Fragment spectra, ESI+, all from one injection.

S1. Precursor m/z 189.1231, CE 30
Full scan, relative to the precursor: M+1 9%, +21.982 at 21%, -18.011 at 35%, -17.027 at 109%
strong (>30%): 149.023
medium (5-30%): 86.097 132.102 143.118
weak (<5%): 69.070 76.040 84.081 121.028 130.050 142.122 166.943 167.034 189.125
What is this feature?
Likely formula C8H16N2O3 ([M+H]+, ion C8H17N2O3+). Some main peaks are unassigned, so the spectrum may be mixed. Retention time: 371 s.

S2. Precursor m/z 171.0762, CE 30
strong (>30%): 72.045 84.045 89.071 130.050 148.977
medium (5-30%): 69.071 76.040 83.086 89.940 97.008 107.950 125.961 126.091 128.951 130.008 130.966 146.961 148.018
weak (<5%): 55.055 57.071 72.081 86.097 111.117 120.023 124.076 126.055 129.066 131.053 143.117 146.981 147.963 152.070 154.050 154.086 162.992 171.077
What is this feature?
Tentatively Aceglutamide, CC(=O)NC(CCC(N)=O)C(=O)O (C7H12N2O4, [M+H-H2O]+). (p = 0.54) The spectrum may be mixed. Retention time: 369 s.
Candidates for C7H12N2O4 [M+H-H2O]+, with the chance of each: Aceglutamide, CC(=O)NC(CCC(N)=O)C(=O)O, p=54%; not listed, p=46%
Peak formulas, by exact mass: 69.071: C5H9+; 72.045: C3H6NO+; 76.040: C2H6NO2+; 83.086: C6H11+; 84.045: C4H6NO+; 89.071: C3H9N2O+; 130.050: C5H8NO3+; 171.077: C7H11N2O3+ precursor

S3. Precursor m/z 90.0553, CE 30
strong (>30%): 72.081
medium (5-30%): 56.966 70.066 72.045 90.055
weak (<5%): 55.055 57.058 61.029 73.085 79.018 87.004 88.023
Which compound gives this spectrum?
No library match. No formula scored well. By mass alone: 72.045 C3H6NO+. The spectrum may be mixed. Retention time: 369 s.

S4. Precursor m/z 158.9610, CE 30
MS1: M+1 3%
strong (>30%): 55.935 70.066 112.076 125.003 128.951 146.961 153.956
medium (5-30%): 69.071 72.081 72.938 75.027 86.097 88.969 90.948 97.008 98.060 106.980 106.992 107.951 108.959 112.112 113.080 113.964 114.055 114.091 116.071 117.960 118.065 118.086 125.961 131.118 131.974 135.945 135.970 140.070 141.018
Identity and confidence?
Probably not a sample metabolite as such: iron adduct ion, FeC3H5NO3+. (p = 0.97). Retention time: 372 s.

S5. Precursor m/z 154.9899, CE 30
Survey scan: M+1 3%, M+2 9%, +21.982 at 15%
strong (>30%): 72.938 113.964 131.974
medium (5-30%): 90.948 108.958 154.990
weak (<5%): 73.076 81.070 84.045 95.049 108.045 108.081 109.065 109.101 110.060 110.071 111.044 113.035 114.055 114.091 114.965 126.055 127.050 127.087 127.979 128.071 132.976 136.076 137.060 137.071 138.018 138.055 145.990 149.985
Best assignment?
Likely inorganic or metal-containing ion. (p = 0.80). Retention time: 372 s.

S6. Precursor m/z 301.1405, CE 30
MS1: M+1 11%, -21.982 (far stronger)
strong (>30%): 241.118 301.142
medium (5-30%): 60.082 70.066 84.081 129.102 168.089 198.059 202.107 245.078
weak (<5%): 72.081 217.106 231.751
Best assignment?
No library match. No formula scored well. Neutral losses: C4H8 to 245.078. By mass alone: 129.102 C6H13N2O+, 84.081 C5H10N+, 72.081 C4H10N+. Retention time: 370 s.

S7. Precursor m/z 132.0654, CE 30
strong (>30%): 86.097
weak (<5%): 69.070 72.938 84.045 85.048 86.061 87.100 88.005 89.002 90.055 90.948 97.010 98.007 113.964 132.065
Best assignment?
Ion formula probably C5H10NO3+. Some main peaks are unassigned, so the spectrum may be mixed. The spectrum may be mixed. Retention time: 371 s.

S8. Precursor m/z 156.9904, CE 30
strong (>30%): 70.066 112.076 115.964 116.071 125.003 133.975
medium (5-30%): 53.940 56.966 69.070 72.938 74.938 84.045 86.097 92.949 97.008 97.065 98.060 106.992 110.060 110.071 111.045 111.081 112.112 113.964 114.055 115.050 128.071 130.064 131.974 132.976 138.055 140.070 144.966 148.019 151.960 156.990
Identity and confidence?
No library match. No formula scored well. The spectrum may be mixed. Retention time: 373 s.

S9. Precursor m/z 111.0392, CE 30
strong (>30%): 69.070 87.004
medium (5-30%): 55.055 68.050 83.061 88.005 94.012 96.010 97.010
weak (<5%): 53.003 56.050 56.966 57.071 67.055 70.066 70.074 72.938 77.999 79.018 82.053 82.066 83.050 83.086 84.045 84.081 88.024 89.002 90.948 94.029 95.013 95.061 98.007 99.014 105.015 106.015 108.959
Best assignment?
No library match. No formula scored well. The spectrum may be mixed. Retention time: 372 s.

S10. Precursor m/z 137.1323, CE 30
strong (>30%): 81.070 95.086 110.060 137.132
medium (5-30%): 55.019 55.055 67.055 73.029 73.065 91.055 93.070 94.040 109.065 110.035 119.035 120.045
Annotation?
The ion is C10H17+. The spectrum may be mixed. Retention time: 370 s.

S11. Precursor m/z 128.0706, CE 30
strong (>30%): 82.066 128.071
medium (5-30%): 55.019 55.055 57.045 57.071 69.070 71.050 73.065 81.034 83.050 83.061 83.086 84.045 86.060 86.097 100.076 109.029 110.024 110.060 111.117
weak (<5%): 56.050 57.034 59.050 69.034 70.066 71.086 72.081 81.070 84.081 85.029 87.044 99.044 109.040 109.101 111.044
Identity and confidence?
Ion formula probably C6H10NO2+. (p = 0.81) The spectrum may be mixed. Retention time: 369 s.
Peak formulas, by exact mass: 55.019: C3H3O+; 55.055: C4H7+; 57.034: C3H5O+; 57.071: C4H9+; 69.034: C4H5O+; 69.070: C5H9+; 71.050: C4H7O+; 73.065: C4H9O+; 81.034: C5H5O+; 82.066: C5H8N+; 83.050: C5H7O+; 84.045: C4H6NO+; 84.081: C5H10N+; 86.060: C4H8NO+; 87.044: C4H7O2+; 99.044: C5H7O2+; 100.076: C5H10NO+; 110.060: C6H8NO+; 111.044: C6H7O2+; 128.071: C6H10NO2+ precursor

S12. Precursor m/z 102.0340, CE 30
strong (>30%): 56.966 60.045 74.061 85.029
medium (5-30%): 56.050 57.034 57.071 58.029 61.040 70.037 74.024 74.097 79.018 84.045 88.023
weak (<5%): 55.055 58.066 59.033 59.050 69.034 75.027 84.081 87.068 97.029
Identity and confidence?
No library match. No formula scored well. The spectrum may be mixed. Retention time: 371 s.

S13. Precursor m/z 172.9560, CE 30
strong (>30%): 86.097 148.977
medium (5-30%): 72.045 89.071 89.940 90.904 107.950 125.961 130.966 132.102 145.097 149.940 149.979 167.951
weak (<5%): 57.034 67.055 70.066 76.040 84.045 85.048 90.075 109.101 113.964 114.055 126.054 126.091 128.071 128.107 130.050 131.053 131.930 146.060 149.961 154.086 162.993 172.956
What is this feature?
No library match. No formula scored well. The spectrum may be mixed. Retention time: 372 s.

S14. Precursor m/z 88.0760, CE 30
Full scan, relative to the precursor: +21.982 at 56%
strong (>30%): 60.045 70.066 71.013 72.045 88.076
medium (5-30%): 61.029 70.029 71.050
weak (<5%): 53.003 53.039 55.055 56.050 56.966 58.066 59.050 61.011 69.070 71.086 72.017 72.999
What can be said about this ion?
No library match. No formula scored well. Neutral losses: NH3 to 71.050, H2O to 70.066, C2H4 to 60.045. By mass alone: 72.045 C3H6NO+, 71.050 C4H7O+, 70.066 C4H8N+. Retention time: 369 s.

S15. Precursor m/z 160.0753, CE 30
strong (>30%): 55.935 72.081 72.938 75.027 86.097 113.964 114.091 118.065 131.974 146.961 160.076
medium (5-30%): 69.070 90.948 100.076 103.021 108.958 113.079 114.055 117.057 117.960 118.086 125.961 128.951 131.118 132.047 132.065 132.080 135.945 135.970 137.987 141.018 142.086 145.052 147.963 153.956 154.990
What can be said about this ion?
Likely formula C10H9NO ([M+H]+, ion C10H10NO+). Some main peaks are unassigned, so the spectrum may be mixed. The spectrum may be mixed. Retention time: 373 s.

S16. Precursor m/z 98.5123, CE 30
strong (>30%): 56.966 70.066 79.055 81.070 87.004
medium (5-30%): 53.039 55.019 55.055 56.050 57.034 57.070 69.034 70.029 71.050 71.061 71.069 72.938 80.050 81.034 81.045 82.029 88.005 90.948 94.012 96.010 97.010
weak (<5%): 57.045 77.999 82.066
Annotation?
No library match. No formula scored well. The spectrum may be mixed. Retention time: 371 s.

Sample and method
Source: Mus musculus
MS platform: Thermo Q Exactive Orbitrap
Study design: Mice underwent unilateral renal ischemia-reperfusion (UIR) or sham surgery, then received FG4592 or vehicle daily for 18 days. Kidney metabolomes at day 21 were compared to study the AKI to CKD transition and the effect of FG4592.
Strain: C57BL/6
Method: positive mode
Material: kidney
Treatment: unilateral ischemia-reperfusion (UIR)
Time: day 21 after surgery
Dataset: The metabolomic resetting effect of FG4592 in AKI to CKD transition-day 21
